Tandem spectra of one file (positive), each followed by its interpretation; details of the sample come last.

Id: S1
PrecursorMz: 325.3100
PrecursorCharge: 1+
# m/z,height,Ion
95.0855,29,C7H11+
97.1012,17,C7H13+
109.1010,31,C8H13+
111.1166,15,C8H15+
121.1007,9,C9H13+
123.1167,22,C9H15+
135.1168,8,C10H15+
137.1321,10,C10H17+
142.1587,13,
149.1321,9,C11H17+
151.1476,6,C11H19+
163.1478,7,C12H19+
289.2874,6,C21H37+ (2 H2O lost)
325.3082,100,C21H41O2+ precursor
ID: C21H41O2+; most likely C21H40O2 as [M+H]+. No structure assigned. Confidence 0.90. RT 26.9 min.

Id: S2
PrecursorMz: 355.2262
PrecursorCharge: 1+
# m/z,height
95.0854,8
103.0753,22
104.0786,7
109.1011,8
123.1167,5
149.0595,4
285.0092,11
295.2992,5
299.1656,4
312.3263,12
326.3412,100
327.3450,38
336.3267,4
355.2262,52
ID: Best ion formula, uncertain: C23H31O3+. This scan alone may not settle the call. RT 26.9 min.

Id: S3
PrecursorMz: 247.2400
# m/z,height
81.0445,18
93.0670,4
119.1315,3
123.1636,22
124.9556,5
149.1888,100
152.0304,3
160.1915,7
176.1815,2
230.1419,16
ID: The ion is C18H31+. This scan alone may not settle the call. Much of the strong signal is not assigned to this ion. RT 27.0 min.

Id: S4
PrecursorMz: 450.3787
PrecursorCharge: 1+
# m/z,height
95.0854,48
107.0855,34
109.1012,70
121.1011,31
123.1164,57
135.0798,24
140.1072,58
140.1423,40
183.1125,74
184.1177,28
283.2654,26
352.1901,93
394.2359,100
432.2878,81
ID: Low-mass fragments fit 140.1423 C9H18N+, 140.1072 C8H14NO+, 123.1164 C9H15+, 121.1011 C9H13+, 109.1012 C8H13+, 107.0855 C8H11+, 95.0854 C7H11+. RT 27.0 min.

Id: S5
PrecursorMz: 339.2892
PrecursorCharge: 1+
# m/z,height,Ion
95.0855,19,C7H11+
97.1011,16,C7H13+
109.1011,19,C8H13+
111.1168,8,C8H15+
121.1011,13,C9H13+
123.1167,9,C9H15+
135.1167,12,C10H15+
137.1322,6,C10H17+
149.1324,8,C11H17+
151.1480,6,C11H19+
163.1480,6,C12H19+
247.2417,10,C18H31+ (C3H8O3 lost)
265.2523,18,C18H33O+ (C3H6O2 lost)
339.2898,100,C21H39O3+ precursor
ID: C21H39O3+; most likely C21H40O4 as [M+H-H2O]+. No structure assigned. Confidence 0.84. RT 27.1 min.

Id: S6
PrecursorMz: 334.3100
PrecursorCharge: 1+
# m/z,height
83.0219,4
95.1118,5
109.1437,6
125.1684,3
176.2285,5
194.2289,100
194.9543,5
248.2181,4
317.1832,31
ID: The ion is C22H40NO+. This scan alone may not settle the call. Much of the strong signal is not assigned to this ion. RT 27.1 min.

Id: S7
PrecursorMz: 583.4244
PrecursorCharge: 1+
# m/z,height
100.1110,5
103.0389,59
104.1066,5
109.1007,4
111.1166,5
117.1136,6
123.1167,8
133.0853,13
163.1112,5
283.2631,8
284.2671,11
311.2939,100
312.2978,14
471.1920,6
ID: Low-mass fragments fit 123.1167 C9H15+, 117.1136 C4H13N4+, 111.1166 C8H15+, 104.1066 C5H14NO+, 103.0389 C4H7O3+. RT 27.2 min.

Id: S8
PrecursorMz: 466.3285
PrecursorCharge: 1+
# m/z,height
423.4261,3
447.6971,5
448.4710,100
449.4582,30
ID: The ion is C23H49NO6P+. This scan alone may not settle the call. Much of the strong signal is not assigned to this ion. RT 27.4 min.

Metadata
Species: Homo sapiens
Mass spectrometer: LTQ Orbitrap Velos
Preparation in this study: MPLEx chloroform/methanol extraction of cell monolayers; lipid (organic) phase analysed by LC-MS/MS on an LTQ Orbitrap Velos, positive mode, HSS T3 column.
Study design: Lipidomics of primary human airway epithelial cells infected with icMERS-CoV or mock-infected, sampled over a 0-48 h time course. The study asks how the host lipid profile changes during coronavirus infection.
Time: 0 h
Material: primary human airway epithelial cells
Method: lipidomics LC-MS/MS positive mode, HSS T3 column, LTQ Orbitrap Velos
Treatment: icMERS-CoV infection
Dataset: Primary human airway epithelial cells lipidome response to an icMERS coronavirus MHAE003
